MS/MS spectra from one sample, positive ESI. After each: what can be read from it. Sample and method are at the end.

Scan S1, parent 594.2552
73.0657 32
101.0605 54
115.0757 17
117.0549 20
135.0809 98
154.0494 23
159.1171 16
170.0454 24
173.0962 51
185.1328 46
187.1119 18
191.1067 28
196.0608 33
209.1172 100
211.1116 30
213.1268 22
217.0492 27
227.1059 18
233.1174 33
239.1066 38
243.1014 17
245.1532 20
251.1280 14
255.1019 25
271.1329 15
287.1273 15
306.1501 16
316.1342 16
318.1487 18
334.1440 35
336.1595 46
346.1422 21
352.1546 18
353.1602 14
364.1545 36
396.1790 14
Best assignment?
Low-mass fragments fit 159.1171 C12H15+, 135.0809 C9H11O+, 117.0549 C5H9O3+, 115.0757 C6H11O2+, 101.0605 C5H9O2+, 73.0657 C4H9O+. Elutes at 6.3 min.

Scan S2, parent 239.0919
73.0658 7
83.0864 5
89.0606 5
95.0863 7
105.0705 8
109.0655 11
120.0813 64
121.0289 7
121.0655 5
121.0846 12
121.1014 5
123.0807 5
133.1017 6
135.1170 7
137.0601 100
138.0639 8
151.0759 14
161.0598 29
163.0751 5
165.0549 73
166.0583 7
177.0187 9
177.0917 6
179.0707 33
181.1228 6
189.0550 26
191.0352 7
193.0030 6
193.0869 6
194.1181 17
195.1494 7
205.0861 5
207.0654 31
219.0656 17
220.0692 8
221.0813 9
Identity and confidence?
Neutral losses: C2H4O2 to 179.0707. Low-mass fragments fit 135.1170 C10H15+, 133.1017 C10H13+, 121.1014 C9H13+, 121.0655 C8H9O+, 120.0813 C8H10N+, 109.0655 C7H9O+, 105.0705 C8H9+, 95.0863 C7H11+, 89.0606 C4H9O2+, 83.0864 C6H11+. Elutes at 6.1 min.

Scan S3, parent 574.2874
70.0662 100 C4H8N+
73.0656 5 C4H9O+
86.0972 14 C5H12N+
101.0603 8 C5H9O2+
115.0756 3
117.0550 16 C5H9O3+
120.0811 8 C8H10N+
126.0553 6 C6H8NO2+
135.0806 7 C9H11O+
136.0394 6 C7H6NO2+
151.0392 6 C8H7O3+
163.1115 8 C11H15O+
173.0962 6 C12H13O+
185.1322 5 C14H17+
199.1084 13 C9H15N2O3+
209.1174 5 C12H17O3+
211.1121 6 C15H15O+
217.0499 25 C12H9O4+
227.1033 29 C10H15N2O4+
229.0834 12 C9H13N2O5+
235.1087 10 C12H15N2O3+
239.1066 8 C16H15O2+
255.1006 5
296.1244 17 C13H18N3O5+
314.1348 26 C13H20N3O6+
319.1530 20 C16H21N3O4+•
334.1426 6
336.1579 7
346.1426 6
362.1393 6
364.1535 8
415.1971 6
433.2079 11 C21H29N4O6+
443.1888 8
461.1956 5
546.2915 7
Which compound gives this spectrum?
Ion C28H40N5O8+, likely [M+H]+ of C28H39N5O8; structure open. (p = 0.80). Elutes at 6.0 min.
Candidates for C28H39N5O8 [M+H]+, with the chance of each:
- 0.14 CCC(C)C1NC(=O)C(Cc2ccccc2)NC(=O)C(CO)NC(=O)C(CCC(=O)O)NC(=O)C2CCCN2C1=O (in silico)
- 0.86 something else

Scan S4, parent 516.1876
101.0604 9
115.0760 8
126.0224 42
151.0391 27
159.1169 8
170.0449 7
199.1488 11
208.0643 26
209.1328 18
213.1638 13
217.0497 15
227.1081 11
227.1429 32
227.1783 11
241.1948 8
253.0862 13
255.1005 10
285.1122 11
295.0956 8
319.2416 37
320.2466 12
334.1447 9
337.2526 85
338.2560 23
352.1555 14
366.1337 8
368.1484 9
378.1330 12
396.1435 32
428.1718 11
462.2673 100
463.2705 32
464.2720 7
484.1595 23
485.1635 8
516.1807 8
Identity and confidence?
Low-mass fragments fit 159.1169 C12H15+, 115.0760 C6H11O2+, 101.0604 C5H9O2+. Elutes at 6.1 min.

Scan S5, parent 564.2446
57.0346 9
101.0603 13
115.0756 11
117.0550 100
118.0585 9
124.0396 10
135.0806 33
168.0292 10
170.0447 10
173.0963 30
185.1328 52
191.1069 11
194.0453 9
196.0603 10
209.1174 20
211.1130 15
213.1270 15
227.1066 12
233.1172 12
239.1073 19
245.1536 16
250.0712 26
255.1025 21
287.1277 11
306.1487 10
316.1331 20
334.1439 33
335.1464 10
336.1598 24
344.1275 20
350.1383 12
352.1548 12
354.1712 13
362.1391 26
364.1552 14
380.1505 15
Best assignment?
Low-mass fragments fit 124.0396 C6H6NO2+, 117.0550 C5H9O3+, 115.0756 C6H11O2+, 101.0603 C5H9O2+. Elutes at 6.3 min.

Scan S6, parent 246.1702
57.0346 3
57.0710 6 C4H9+
69.0709 3
70.0661 13 C4H8N+
71.0138 3
71.0865 7 C5H11+
73.0658 23 C4H9O+
75.0451 3
85.0292 2
86.0972 100 C5H12N+
87.1004 6
89.0241 17 C3H5O3+
98.0609 2
101.0240 7 C4H5O3+
101.0604 4 C5H9O2+
109.0288 3
115.0757 4 C6H11O2+
117.0550 2
120.0812 15 C8H10N+
129.0551 3
132.1023 36 C6H14NO2+
143.0706 6 C7H11O3+
155.0704 4
171.0654 3
175.0596 3
185.1327 12
186.0909 4
186.1363 2
189.0759 20
190.0797 2
200.1648 27 C11H22NO2+ (loss of CH2O2)
201.1682 4
205.0857 5
217.1343 3
227.1278 5
244.1889 5
Identity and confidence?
The ion is C12H24NO4+. A better scan would help confirm this. (p = 0.92). Elutes at 6.3 min.

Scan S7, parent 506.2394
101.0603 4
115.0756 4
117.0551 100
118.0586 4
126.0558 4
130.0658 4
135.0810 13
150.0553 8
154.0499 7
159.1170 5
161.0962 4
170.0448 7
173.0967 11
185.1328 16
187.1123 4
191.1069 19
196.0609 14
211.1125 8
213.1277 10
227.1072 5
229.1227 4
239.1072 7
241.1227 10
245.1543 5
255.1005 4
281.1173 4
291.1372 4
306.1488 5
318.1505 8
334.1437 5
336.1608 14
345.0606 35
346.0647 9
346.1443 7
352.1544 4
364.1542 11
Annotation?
Low-mass fragments fit 159.1170 C12H15+, 135.0810 C9H11O+, 117.0551 C5H9O3+. Elutes at 6.1 min.

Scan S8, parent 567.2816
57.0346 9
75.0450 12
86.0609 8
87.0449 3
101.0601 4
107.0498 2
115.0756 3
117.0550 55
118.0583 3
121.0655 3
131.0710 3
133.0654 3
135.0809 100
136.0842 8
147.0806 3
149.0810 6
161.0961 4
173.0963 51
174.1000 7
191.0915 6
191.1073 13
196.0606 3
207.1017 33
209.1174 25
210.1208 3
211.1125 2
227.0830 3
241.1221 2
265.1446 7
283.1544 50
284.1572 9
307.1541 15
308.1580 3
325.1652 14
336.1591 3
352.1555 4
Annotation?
Low-mass fragments fit 135.0809 C9H11O+, 117.0550 C5H9O3+, 86.0609 C4H8NO+, 75.0450 C3H7O2+. Elutes at 6.4 min.

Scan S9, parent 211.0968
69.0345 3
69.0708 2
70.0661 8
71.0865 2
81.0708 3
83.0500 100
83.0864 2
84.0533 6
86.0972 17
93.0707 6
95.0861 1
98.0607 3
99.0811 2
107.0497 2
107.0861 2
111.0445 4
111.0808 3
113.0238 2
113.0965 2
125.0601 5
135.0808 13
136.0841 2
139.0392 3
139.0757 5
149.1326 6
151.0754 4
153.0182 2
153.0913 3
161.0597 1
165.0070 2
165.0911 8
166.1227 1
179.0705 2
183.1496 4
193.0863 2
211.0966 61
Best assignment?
Low-mass fragments fit 135.0808 C9H11O+, 93.0707 C7H9+, 83.0500 C5H7O+. Elutes at 6.1 min.

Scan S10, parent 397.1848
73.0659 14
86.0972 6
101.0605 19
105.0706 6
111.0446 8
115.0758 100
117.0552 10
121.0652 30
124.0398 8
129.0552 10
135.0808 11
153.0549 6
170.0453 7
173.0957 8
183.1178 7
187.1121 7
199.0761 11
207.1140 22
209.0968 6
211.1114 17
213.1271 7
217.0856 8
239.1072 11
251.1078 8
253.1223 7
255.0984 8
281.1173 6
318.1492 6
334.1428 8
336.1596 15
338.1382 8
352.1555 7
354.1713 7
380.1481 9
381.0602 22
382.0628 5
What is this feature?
Low-mass fragments fit 153.0549 C8H9O3+, 135.0808 C9H11O+, 129.0552 C6H9O3+, 124.0398 C6H6NO2+, 121.0652 C8H9O+, 117.0552 C5H9O3+, 115.0758 C6H11O2+, 111.0446 C6H7O2+, 105.0706 C8H9+, 101.0605 C5H9O2+, 86.0972 C5H12N+. Elutes at 6.0 min.

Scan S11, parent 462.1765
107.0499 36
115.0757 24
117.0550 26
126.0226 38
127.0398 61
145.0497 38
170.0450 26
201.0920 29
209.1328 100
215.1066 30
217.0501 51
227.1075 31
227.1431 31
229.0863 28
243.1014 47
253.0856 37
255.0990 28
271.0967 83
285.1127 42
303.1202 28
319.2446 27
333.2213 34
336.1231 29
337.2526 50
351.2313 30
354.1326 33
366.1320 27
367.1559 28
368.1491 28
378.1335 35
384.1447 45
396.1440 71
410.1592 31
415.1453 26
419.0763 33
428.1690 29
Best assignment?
Low-mass fragments fit 127.0398 C6H7O3+, 117.0550 C5H9O3+, 115.0757 C6H11O2+, 107.0499 C7H7O+. Tentative formulas, best first: C23H28NO9+, score 0.40. Elutes at 6.1 min.

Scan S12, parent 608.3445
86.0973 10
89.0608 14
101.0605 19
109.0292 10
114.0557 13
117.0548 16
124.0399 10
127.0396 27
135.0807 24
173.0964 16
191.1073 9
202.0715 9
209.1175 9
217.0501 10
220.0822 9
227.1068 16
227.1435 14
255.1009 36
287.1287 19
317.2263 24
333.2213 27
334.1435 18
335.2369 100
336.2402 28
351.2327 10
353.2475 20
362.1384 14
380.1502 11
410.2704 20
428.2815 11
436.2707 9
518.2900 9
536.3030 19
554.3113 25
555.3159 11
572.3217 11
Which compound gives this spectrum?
Neutral losses: C6H12O6 to 428.2815. Low-mass fragments fit 127.0396 C6H7O3+, 124.0399 C6H6NO2+, 117.0548 C5H9O3+, 114.0557 C5H8NO2+, 109.0292 C6H5O2+, 101.0605 C5H9O2+, 86.0973 C5H12N+. Elutes at 6.0 min.

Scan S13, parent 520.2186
101.0604 42 C5H9O2+
115.0758 40 C6H11O2+
117.0552 47 C5H9O3+
120.0811 38 C8H10N+
124.0398 46 C6H6NO2+
135.0806 33 C9H11O+
151.0392 100 C8H7O3+
154.0497 24 C7H8NO3+
159.1170 36 C12H15+
170.0454 43 C7H8NO4+
173.0968 29 C12H13O+
182.0453 81 C8H8NO4+
185.1333 49 C14H17+
187.1127 27 C13H15O+
194.0451 98 C9H8NO4+
196.0610 88 C9H10NO4+
201.0914 32 C13H13O2+
209.1175 39 C12H17O3+
211.1126 42 C15H15O+
212.0555 83 C9H10NO5+
213.1281 37 C15H17O+
214.0707 25
227.1074 28 C15H15O2+
229.1223 32 C15H17O2+
231.1126 57
239.1070 34 C16H15O2+
255.1022 32 C16H15O3+
257.1175 29 C16H17O3+
322.1437 26 C20H20NO3+
334.1440 45
336.1606 42 C21H22NO3+
352.1573 24
362.1376 24 C19H22O7+•
364.1553 34
380.1487 29 C19H24O8+•
434.1564 27
Best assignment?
Ion formula probably C26H34NO10+. This ion alone may not settle the call. (p = 0.60). Elutes at 6.3 min.

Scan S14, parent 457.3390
72.0818 100 C4H10N+
73.0658 23 C4H9O+
86.0973 93 C5H12N+
101.0605 18 C5H9O2+
105.0706 11 C8H9+
109.0289 14 C6H5O2+
115.0759 23 C6H11O2+
117.0549 11 C5H9O3+
121.0652 12 C8H9O+
124.0396 12 C6H6NO2+
144.0657 14 C6H10NO3+
151.0386 15 C8H7O3+
185.1654 13 C10H21N2O+
187.0740 19 C10H9N3O+•
191.0350 24
199.1808 95 C11H23N2O+
211.1116 13 C15H15O+
213.1600 19 C11H21N2O2+
217.0493 21
227.1756 97 C12H23N2O2+
228.1788 12
231.1704 57 C11H23N2O3+
239.1065 48
299.0918 27
311.0918 15
318.1506 16
325.0704 20
336.1591 19
339.0864 35
343.0805 15
364.1553 20
367.0786 35
367.1173 13
382.1653 47
385.0965 11
396.1801 18
Which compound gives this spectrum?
Ion C23H45N4O5+, likely [M+H]+ of C23H44N4O5; structure open. A better scan would help confirm this. (p = 0.84). Elutes at 6.3 min.

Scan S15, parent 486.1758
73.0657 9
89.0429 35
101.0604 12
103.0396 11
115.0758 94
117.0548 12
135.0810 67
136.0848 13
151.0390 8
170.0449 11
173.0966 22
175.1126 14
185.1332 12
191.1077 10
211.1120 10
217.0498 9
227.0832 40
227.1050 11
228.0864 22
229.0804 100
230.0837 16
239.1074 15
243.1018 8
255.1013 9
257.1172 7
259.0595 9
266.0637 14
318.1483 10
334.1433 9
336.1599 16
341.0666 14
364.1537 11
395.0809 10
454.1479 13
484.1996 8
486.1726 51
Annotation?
Low-mass fragments fit 135.0810 C9H11O+, 117.0548 C5H9O3+, 115.0758 C6H11O2+, 103.0396 C4H7O3+, 101.0604 C5H9O2+, 73.0657 C4H9O+. Elutes at 6.4 min.

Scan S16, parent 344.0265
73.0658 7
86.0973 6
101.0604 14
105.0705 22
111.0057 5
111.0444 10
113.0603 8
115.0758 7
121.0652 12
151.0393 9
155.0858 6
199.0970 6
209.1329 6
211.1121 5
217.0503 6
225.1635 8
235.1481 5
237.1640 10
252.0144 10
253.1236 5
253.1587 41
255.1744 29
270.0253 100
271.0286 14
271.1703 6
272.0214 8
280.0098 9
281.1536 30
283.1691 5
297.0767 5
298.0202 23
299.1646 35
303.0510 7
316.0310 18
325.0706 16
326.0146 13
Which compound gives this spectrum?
Low-mass fragments fit 121.0652 C8H9O+, 115.0758 C6H11O2+, 113.0603 C6H9O2+, 111.0444 C6H7O2+, 105.0705 C8H9+, 101.0604 C5H9O2+, 86.0973 C5H12N+. Elutes at 6.2 min.

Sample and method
Organism: Fusarium fujikuroi
Mass spectrometer: Q Exactive
Medium: low-nitrogen ICI medium (6 mM NH4NO3)
Treatment: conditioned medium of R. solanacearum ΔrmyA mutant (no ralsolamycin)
Material: culture extract
Study: Fusarium
Tags: Co-Culture 10% ICI 100% ICI
Accession: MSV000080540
